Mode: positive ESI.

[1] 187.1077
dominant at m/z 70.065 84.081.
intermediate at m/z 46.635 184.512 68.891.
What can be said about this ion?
C8H15N2O3+; most likely C8H14N2O3 as [M+H]+. No structure assigned. Estimated probability 0.84. It comes off at 16.2 min. Energy setting: 50.
Peak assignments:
  84.081 C5H10N+
  70.065 C4H8N+
Candidates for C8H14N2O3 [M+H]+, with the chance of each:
  32% Alanyl-proline, CC(N)C(=O)N1CCCC1C(=O)O
  68% none of these

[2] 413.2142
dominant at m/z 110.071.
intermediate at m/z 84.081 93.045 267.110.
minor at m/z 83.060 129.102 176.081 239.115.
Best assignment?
[M+H]+ of C17H28N6O6; a weak lead is NCCCCC(NC(=O)C(N)Cc1cnc[nH]1)C(=O)NC(CCC(=O)O)C(=O)O or something close to it. Estimated probability 0.59. It comes off at 16.2 min. Energy setting: 50.
Peak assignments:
  267.110 C13H17NO5+•
  176.081 C9H10N3O+
  129.102 C6H13N2O+
  110.071 C5H8N3+
  93.045 C5H5N2+
  84.081 C5H10N+
  83.060 C4H7N2+
Candidates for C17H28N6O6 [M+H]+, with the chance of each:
  59% NCCCCC(NC(=O)C(N)Cc1cnc[nH]1)C(=O)NC(CCC(=O)O)C(=O)O
  41% none of these

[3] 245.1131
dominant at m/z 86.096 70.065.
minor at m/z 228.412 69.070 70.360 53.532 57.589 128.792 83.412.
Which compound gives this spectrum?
Best ion formula, uncertain: C10H17N2O5+. Class: Carboxylic acids and derivatives. Estimated probability 0.63. The spectrum may be mixed. It comes off at 16.2 min. Energy setting: 50.
Peak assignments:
  86.096 C5H12N+
  70.065 C4H8N+
  69.070 C5H9+
Candidates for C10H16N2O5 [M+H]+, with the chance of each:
  13% Prolylglutamic acid, O=C(O)CCC(NC(=O)C1CCCN1)C(=O)O
  3% Glu-Pro, NC(CCC(=O)O)C(=O)N1CCCC1C(=O)O
  84% none of these

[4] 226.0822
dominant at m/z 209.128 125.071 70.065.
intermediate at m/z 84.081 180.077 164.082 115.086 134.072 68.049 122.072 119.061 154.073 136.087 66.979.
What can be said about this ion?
Best ion formula, uncertain: C9H12N3O4+. Estimated probability 0.50. The spectrum may be mixed. It comes off at 16.3 min. Energy setting: 50.
Peak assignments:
  180.077 C8H10N3O2+ (CH2O2 lost)
  164.082 C8H10N3O+ (CH2O3 lost)
  154.073 C7H10N2O2+•
  136.087 C7H10N3+ (C2H2O4 lost)
  134.072 C7H8N3+ (C2H4O4 lost)
  125.071 C6H9N2O+
  122.072 C6H8N3+
  119.061 C7H7N2+
  84.081 C5H10N+
  70.065 C4H8N+
  68.049 C4H6N+

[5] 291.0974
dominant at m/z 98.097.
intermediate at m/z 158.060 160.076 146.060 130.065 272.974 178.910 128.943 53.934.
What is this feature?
The ion is C14H15N2O5+. This scan alone may not settle the call. It comes off at 16.3 min. Energy setting: 50.

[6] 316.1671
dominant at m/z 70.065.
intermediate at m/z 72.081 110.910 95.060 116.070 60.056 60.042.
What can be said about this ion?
Fragments with one fitting formula: 116.070 C5H10NO2+, 95.060 C5H7N2+, 72.081 C4H10N+, 70.065 C4H8N+. Possible markers: 70.065 (proline immonium). It comes off at 16.3 min. Energy setting: 50.

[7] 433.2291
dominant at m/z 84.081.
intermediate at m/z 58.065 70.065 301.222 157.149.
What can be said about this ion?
Fragments with one fitting formula: 84.081 C5H10N+, 70.065 C4H8N+, 58.065 C3H8N+. Possible markers: 84.081 (lysine or pipecolate immonium), 70.065 (proline immonium). Formula candidates: C18H33N4O8+, score 0.42. It comes off at 16.3 min. Energy setting: 50.

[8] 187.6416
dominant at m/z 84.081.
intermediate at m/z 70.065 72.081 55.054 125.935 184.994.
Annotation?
No confident match or formula. It comes off at 16.5 min. Energy setting: 50.

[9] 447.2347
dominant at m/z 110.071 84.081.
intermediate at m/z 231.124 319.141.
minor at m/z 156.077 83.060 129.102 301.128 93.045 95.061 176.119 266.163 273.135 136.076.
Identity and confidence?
Likely NCCCCC(N)C(=O)NC(Cc1cnc[nH]1)C(=O)NC(Cc1ccc(O)cc1)C(=O)O or a close isomer (C21H30N6O5, [M+H]+). Estimated probability 0.73. It comes off at 16.5 min. Energy setting: 50.
Peak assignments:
  319.141 C15H19N4O4+
  301.128 C15H17N4O3+
  231.124 C12H15N4O+
  156.077 C6H10N3O2+
  129.102 C6H13N2O+
  110.071 C5H8N3+
  93.045 C5H5N2+
  84.081 C5H10N+
  83.060 C4H7N2+
Candidates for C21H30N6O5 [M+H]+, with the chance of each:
  73% NCCCCC(N)C(=O)NC(Cc1cnc[nH]1)C(=O)NC(Cc1ccc(O)cc1)C(=O)O
  27% none of these

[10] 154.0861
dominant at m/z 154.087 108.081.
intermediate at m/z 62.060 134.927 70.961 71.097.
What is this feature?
C8H12NO2+; most likely C8H11NO2 as [M+H]+. No structure assigned. Estimated probability 0.79. It comes off at 16.5 min. Energy setting: 50.
Peak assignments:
  154.087 C8H12NO2+ precursor
  108.081 C7H10N+ (CH2O2 lost)
  62.060 C2H8NO+ (C6H4O lost)

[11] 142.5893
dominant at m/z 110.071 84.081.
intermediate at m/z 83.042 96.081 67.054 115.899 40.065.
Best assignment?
Not annotated. It comes off at 16.6 min. Energy setting: 50.

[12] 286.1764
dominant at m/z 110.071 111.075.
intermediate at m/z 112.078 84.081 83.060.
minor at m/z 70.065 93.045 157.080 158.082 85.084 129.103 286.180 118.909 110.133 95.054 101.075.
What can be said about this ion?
Fragments with one fitting formula: 110.071 C5H8N3+, 93.045 C5H5N2+, 84.081 C5H10N+, 83.060 C4H7N2+, 70.065 C4H8N+. Possible markers: 110.071 (histidine immonium). It comes off at 16.6 min. Energy setting: 50.

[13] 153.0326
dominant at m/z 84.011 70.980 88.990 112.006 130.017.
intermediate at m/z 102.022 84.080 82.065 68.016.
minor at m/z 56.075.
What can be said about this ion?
Unassigned. It comes off at 16.7 min. Energy setting: 50.

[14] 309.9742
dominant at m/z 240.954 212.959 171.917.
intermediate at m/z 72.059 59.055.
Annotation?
Likely inorganic or metal-containing ion. Estimated probability 0.65. It comes off at 16.7 min. Energy setting: 50.

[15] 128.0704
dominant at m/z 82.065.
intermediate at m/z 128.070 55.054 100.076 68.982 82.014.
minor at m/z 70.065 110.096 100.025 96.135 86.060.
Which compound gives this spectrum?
C6H10NO2+; most likely C6H9NO2 as [M+H]+. No structure assigned. Estimated probability 0.82. The spectrum may be mixed. It comes off at 16.8 min. Energy setting: 50.
Peak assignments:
  128.070 C6H10NO2+ precursor
  100.076 C5H10NO+ (CO lost)
  86.060 C4H8NO+ (C2H2O lost)
  82.065 C5H8N+ (CH2O2 lost)
  70.065 C4H8N+ (C2H2O2 lost)
  55.054 C4H7+ (C2H3NO2 lost)
Candidates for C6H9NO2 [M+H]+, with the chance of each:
  15% 2,3,4,5-tetrahydropyridine-2-carboxylic acid, O=C(O)C1CCCC=N1
  85% none of these

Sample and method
Mass spectrometer: Thermo Orbitrap Exploris 240
Run type: pooled QC
Run details: material: Bacterial cells
Study: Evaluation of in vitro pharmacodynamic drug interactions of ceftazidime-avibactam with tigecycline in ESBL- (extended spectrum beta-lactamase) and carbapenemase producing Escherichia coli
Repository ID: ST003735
